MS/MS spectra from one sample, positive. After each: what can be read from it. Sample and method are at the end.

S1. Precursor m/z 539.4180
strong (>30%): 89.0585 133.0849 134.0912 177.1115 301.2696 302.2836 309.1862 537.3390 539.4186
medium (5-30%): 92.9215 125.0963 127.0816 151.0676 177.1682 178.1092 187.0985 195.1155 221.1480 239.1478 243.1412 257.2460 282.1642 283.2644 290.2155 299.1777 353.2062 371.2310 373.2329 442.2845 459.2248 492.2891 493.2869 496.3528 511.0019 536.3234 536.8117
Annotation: Ion C28H59O9+, likely [M+H]+ of C28H58O9; structure open. Much of the strong signal is not assigned to this ion. RT 402 s.

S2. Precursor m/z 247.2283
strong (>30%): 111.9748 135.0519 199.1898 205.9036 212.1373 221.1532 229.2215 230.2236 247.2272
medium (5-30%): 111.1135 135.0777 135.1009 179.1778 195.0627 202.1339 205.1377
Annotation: Best ion formula, uncertain: C14H31O3+. This ion alone may not settle the call. Much of the strong signal is not assigned to this ion. RT 426 s.

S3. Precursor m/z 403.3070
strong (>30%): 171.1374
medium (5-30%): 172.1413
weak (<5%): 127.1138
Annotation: Tentatively Triethylene glycol bis(2-ethylhexanoate), CCCCC(CC)C(=O)OCCOCCOCCOC(=O)C(CC)CCCC or a related isomer (C22H42O6, [M+H]+). This scan alone may not settle the call. RT 452 s.
Possible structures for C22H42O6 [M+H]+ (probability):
Triethylene glycol bis(2-ethylhexanoate), CCCCC(CC)C(=O)OCCOCCOCCOC(=O)C(CC)CCCC 12%
2-[2-[2-(2-ethylhexanoyloxy)ethoxy]ethoxy]ethyl octanoate, CCCCCCCC(=O)OCCOCCOCCOC(=O)C(CC)CCCC 3%
other 85%
Annotated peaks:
171.1374: C10H19O2+

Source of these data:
Organism or sample type: Homo sapiens
Mass spectrometer: maXis
Method: C18 reverse phase, ESI positive, maXis
Extract: ethanol-water (1:1)
Material: hand skin swab
Clinical group: healthy
Title: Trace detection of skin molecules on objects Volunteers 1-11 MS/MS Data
